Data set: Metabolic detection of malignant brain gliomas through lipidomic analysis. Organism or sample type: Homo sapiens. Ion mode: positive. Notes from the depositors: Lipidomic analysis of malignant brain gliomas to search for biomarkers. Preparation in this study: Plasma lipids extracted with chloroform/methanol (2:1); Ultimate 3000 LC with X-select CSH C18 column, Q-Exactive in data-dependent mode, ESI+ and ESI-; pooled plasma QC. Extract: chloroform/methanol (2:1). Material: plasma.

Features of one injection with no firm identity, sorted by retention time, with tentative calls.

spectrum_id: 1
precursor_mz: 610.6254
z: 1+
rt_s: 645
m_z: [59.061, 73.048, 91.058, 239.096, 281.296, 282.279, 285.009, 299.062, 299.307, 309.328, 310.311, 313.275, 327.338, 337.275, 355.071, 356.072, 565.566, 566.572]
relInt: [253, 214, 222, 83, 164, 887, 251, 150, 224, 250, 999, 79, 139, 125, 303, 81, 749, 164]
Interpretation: By mass alone: 59.061 C2H7N2+. Formula: undetermined. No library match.

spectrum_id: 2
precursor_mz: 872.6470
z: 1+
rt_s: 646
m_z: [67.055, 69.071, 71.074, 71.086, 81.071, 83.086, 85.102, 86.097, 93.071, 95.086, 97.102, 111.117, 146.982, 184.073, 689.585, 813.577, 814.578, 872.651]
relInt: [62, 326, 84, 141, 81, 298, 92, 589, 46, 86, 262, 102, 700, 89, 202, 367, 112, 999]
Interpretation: Best ion formula, uncertain: C50H92NNaO7P+. Confidence 0.56.
Peak assignments: 67.055: C5H7+; 69.071: C5H9+; 71.086: C5H11+; 81.071: C6H9+; 83.086: C6H11+; 85.102: C6H13+; 86.097: C5H12N+; 93.071: C7H9+; 95.086: C7H11+; 97.102: C7H13+; 111.117: C8H15+; 146.982: C2H5NaO4P+; 813.577: C47H83NaO7P+ loss of C3H9N; 872.651: C50H92NNaO7P+ (precursor)

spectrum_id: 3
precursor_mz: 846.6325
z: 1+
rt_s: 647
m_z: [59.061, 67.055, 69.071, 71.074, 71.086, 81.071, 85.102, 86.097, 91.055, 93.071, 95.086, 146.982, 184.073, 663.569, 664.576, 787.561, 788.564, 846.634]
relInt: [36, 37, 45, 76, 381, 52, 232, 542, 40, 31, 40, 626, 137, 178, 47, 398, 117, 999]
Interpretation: Best ion formula, uncertain: C48H90NNaO7P+. Confidence 0.58.
Peak assignments: 67.055: C5H7+; 69.071: C5H9+; 71.086: C5H11+; 81.071: C6H9+; 85.102: C6H13+; 86.097: C5H12N+; 91.055: C7H7+; 93.071: C7H9+; 95.086: C7H11+; 146.982: C2H5NaO4P+; 664.576: C39H80NNaO3P+; 787.561: C45H81NaO7P+ loss of C3H9N; 846.634: C48H90NNaO7P+ (precursor)

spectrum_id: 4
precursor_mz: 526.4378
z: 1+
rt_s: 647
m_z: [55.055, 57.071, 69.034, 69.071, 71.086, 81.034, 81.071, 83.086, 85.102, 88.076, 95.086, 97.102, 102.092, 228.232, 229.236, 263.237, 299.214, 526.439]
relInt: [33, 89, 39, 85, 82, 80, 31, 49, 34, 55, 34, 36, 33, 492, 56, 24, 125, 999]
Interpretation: By mass alone: 97.102 C7H13+, 95.086 C7H11+, 88.076 C4H10NO+, 85.102 C6H13+, 83.086 C6H11+, 81.071 C6H9+, 71.086 C5H11+, 69.071 C5H9+, 57.071 C4H9+, 55.055 C4H7+. Ranked ion formulas (unconfirmed): C31H61NO3P+ (score 0.11, explains 92%). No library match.

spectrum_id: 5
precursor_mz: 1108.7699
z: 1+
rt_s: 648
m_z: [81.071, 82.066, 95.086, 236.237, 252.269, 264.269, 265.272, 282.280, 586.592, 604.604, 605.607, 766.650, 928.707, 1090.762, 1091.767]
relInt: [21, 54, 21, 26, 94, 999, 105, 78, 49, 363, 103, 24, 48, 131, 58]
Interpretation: [M+H]+ of C58H109NO18; a weak lead is CCCCCCCCCCCCCC=CC(O)C(COC1OC(COC2OC(CO)C(OC3OC(CO)C(O)C(O)C3O)C(O)C2O)C(O)C(O)C1O)NC(=O)CCCCCCCCCCCCCCCCCCCCC or something close to it. Likely class: Sphingolipids. Confidence 0.53.
Peak assignments: 82.066: C5H8N+; 252.269: C17H34N+; 264.269: C18H34N+; 282.280: C18H36NO+; 928.707: C52H98NO12+; 1090.762: C58H108NO17+ loss of H2O
Candidates for C58H109NO18 [M+H]+, with the chance of each: CCCCCCCCCCCCCC=CC(O)C(COC1OC(CO)C(OC2OC(CO)C(OC3OC(CO)C(O)C(O)C3O)C(O)C2O)C(O)C1O)NC(=O)CCCCCCCCCCCCCCCCCCCCC 23%; iGb3Cer d18:1/22:0, CCCCCCCCCCCCCC=CC(O)C(COC1OC(CO)C(OC2OC(CO)C(O)C(OC3OC(CO)C(O)C(O)C3O)C2O)C(O)C1O)NC(=O)CCCCCCCCCCCCCCCCCCCCC 11%; CCCCCCCCCCCCCC=CC(O)C(COC1OC(COC2OC(CO)C(OC3OC(CO)C(O)C(O)C3O)C(O)C2O)C(O)C(O)C1O)NC(=O)CCCCCCCCCCCCCCCCCCCCC 4%; none of these 62%

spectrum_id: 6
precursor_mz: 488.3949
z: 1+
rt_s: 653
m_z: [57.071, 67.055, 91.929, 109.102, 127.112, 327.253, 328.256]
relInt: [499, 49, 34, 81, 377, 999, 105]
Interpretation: Best ion formula, uncertain: C27H54NO6+.
Peak assignments: 57.071: C4H9+; 67.055: C5H7+; 109.102: C8H13+; 127.112: C8H15O+; 327.253: C19H35O4+

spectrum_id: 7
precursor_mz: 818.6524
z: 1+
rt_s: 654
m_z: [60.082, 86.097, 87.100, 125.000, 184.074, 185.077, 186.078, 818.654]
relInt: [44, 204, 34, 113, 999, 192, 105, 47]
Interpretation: Probably PC 38:1, C46H90NO8P, as [M+H]+. What was isolated is the M+2 isotope of that ion. Confidence 0.79.

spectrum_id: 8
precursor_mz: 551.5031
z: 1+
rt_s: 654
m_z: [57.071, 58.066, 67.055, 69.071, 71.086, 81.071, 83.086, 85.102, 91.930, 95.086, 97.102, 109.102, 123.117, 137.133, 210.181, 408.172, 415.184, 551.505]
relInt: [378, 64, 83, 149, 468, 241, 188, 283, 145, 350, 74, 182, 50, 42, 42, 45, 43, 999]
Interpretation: Best ion formula, uncertain: C35H67O4+.
Peak assignments: 57.071: C4H9+; 67.055: C5H7+; 69.071: C5H9+; 71.086: C5H11+; 81.071: C6H9+; 83.086: C6H11+; 85.102: C6H13+; 95.086: C7H11+; 97.102: C7H13+; 109.102: C8H13+; 123.117: C9H15+; 137.133: C10H17+; 551.505: C35H67O4+ (precursor)

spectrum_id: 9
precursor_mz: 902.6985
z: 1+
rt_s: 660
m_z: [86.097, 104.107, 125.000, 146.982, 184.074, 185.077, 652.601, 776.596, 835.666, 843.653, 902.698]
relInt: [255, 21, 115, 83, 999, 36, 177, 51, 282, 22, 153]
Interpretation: Likely formula C54H96NO7P ([M+H]+, ion C54H97NO7P+). Confidence 0.86.
Peak assignments: 86.097: C5H12N+; 125.000: C2H6O4P+; 184.074: C5H15NO4P+; 776.596: C46H83NO6P+; 835.666: C50H92O7P+ loss of C4H5N; 902.698: C54H97NO7P+ (precursor)

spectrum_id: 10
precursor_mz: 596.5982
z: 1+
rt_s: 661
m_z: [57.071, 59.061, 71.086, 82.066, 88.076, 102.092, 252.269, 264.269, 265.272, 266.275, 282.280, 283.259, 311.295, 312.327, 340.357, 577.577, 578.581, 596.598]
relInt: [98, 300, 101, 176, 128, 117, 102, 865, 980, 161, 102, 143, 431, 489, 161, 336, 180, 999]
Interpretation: Best ion formula, uncertain: C38H78NO3+. Confidence 0.53.
Peak assignments: 57.071: C4H9+; 71.086: C5H11+; 82.066: C5H8N+; 88.076: C4H10NO+; 102.092: C5H12NO+; 252.269: C17H34N+; 264.269: C18H34N+; 282.280: C18H36NO+; 311.295: C20H39O2+; 312.327: C20H42NO+; 340.357: C22H46NO+; 596.598: C38H78NO3+ (precursor)

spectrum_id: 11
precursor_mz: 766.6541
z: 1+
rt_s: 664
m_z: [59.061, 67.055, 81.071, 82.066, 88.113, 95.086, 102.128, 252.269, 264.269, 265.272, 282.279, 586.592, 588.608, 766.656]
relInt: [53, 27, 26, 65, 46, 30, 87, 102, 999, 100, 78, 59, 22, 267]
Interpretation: Probably HexCer 40:1;O2, C46H89NO8, as [M+H-H2O]+. Confidence 0.80.
Peak assignments: 82.066: C5H8N+; 88.113: C5H14N+; 102.128: C6H16N+; 252.269: C17H34N+; 264.269: C18H34N+; 282.279: C18H36NO+; 586.592: C40H76NO+; 766.656: C46H88NO7+ (precursor)

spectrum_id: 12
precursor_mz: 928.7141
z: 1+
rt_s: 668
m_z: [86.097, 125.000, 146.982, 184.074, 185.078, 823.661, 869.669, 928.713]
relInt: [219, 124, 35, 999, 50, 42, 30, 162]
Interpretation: Probably PC 48:6, C56H100NO8P, as [M+H-H2O]+. Confidence 0.77.
Peak assignments: 86.097: C5H12N+; 125.000: C2H6O4P+; 184.074: C5H15NO4P+; 928.713: C56H99NO7P+ (precursor)

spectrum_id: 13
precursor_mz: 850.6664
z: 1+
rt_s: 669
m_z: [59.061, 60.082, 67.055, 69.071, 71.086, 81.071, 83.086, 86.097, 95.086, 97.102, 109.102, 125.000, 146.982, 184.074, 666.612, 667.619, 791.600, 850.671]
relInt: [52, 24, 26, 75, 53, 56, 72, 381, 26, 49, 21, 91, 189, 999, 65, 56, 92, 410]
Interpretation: Best ion formula, uncertain: C48H94NNaO7P+. Likely class: Glycerophospholipids. Confidence 0.78.
Peak assignments: 69.071: C5H9+; 71.086: C5H11+; 81.071: C6H9+; 83.086: C6H11+; 86.097: C5H12N+; 97.102: C7H13+; 146.982: C2H5NaO4P+; 791.600: C45H85NaO7P+ loss of C3H9N; 850.671: C48H94NNaO7P+ (precursor)

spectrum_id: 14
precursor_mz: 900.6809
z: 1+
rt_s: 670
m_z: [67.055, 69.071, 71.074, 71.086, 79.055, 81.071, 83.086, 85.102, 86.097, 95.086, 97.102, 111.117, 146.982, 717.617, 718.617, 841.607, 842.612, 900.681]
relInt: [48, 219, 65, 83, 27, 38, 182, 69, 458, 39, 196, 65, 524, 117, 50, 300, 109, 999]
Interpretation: Composition C54H95NO7P+; not identified further. This scan alone may not settle the call. Confidence 0.91.
Peak assignments: 67.055: C5H7+; 69.071: C5H9+; 71.086: C5H11+; 79.055: C6H7+; 81.071: C6H9+; 83.086: C6H11+; 85.102: C6H13+; 86.097: C5H12N+; 95.086: C7H11+; 97.102: C7H13+; 111.117: C8H15+; 900.681: C54H95NO7P+ (precursor)

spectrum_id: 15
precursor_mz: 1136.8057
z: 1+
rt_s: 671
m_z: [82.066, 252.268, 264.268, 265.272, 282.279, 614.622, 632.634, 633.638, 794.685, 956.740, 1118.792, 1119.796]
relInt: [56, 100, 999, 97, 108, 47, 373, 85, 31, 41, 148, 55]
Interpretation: Likely formula C60H113NO18 ([M+H]+, ion C60H114NO18+). Likely class: Sphingolipids. Confidence 0.97.
Peak assignments: 82.066: C5H8N+; 252.268: C17H34N+; 264.268: C18H34N+; 282.279: C18H36NO+; 632.634: C42H82NO2+; 956.740: C54H102NO12+; 1118.792: C60H112NO17+ loss of H2O
Candidates for C60H113NO18 [M+H]+, with the chance of each: CCCCCCCCCCCCCC=CC(O)C(COC1OC(CO)C(OC2OC(CO)C(OC3OC(CO)C(O)C(O)C3O)C(O)C2O)C(O)C1O)NC(=O)CCCCCCCCCCCCCCCCCCCCCCC 22%; CCCCCCCCCCCCCC=CC(O)C(COC1OC(CO)C(O)C(OC2OC(CO)C(O)C(O)C2O)C1OC1OC(CO)C(O)C(O)C1O)NC(=O)CCCCCCCCCCCCCCCCCCCCCCC 11%; CCCCCCCCCCCCCC=CC(O)C(COC1OC(COC2OC(CO)C(OC3OC(CO)C(O)C(O)C3O)C(O)C2O)C(O)C(O)C1O)NC(=O)CCCCCCCCCCCCCCCCCCCCCCC 9%; iGb3Cer d18:1/24:0, CCCCCCCCCCCCCC=CC(O)C(COC1OC(CO)C(OC2OC(CO)C(O)C(OC3OC(CO)C(O)C(O)C3O)C2O)C(O)C1O)NC(=O)CCCCCCCCCCCCCCCCCCCCCCC 8%; none of these 50%
